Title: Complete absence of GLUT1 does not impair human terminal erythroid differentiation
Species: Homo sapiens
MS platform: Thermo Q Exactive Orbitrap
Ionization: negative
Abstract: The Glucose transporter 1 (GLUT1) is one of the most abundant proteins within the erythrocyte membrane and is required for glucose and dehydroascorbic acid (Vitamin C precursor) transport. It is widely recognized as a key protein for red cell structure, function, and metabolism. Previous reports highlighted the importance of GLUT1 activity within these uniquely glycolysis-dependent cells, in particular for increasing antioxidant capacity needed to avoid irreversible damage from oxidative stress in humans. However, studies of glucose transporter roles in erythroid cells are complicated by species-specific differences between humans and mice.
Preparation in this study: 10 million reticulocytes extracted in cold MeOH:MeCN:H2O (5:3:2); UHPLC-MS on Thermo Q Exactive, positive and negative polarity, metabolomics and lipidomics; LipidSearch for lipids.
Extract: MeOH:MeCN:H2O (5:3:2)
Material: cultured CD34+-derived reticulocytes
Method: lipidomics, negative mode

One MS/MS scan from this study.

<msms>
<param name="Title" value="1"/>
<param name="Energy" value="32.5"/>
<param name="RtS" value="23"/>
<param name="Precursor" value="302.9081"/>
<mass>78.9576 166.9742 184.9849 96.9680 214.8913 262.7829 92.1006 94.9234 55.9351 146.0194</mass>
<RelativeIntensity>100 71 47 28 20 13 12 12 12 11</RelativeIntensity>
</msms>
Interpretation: Likely inorganic or metal-containing ion. Confidence 0.65.
